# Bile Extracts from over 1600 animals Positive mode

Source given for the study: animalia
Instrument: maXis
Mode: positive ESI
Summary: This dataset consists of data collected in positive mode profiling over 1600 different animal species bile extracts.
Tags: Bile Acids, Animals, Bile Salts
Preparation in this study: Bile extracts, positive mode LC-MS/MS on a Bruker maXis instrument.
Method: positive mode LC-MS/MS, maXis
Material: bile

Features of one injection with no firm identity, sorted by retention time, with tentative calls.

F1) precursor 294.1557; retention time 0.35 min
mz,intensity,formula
230.1382,999,C11H20NO4+ (CH2O2 + H2O lost)
258.1328,402,C12H20NO5+ (2 H2O lost)
212.1306,229,
203.0547,213,
276.1453,146,C12H22NO6+ (H2O lost)
259.1390,134,
161.0679,133,
116.0748,103,
163.0472,102,
231.1396,98,
132.1039,89,
127.0380,82,C6H7O3+
128.1090,82,
194.1110,78,
248.1456,77,
112.0416,67,
128.0778,65,
144.0657,65,C6H10NO3+
Result: Ion formula probably C12H24NO7+. (p = 0.55)

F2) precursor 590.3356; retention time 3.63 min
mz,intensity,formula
251.1803,999,
500.2827,694,
238.0760,505,C8H16NO5S+
269.1903,388,
393.2783,364,
253.1965,337,
126.0228,327,C2H8NO3S+
518.2903,311,C29H44NO5S+ (H8O4 lost)
220.0647,301,C8H14NO4S+
271.2043,278,C19H27O+
209.1297,277,
249.1681,268,
375.2726,268,
248.0920,255,C13H14NO4+
501.2775,250,
252.1859,230,
376.2625,169,C26H34NO+
394.2837,159,
Result: Ion formula probably C29H52NO9S+. (p = 0.56)

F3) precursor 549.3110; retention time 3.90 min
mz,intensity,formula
397.3058,999,
379.2993,725,C24H43OS+
281.2257,629,C21H29+
269.1926,570,C16H29OS+
299.2397,553,C18H35OS+
415.3195,411,C24H47O3S+
229.1615,322,C13H25OS+
398.3161,321,
159.1210,287,C9H19S+
125.0999,267,
267.1761,248,
201.1589,232,
251.1732,216,
173.1316,214,C13H17+
287.1954,210,
380.2966,203,
213.1640,198,C16H21+
157.0992,195,
Result: Ion formula probably C27H49O9S+. A better scan would help confirm this. (p = 0.86).
Structure candidates for C27H48O9S [M+H]+, most likely first: CC(CCCC(C)C1C(O)C(O)C2C1(C)CCC1C3(C)CCC(O)CC3CC(O)C12O)COS(=O)(=O)O, p=0.07; CC(CO)CCCC(C)C1CC(OS(=O)(=O)O)C2(O)C1(C)CCC1C3(C)CCC(O)CC3C(O)CC12O, p=0.04; none of these, p=0.89
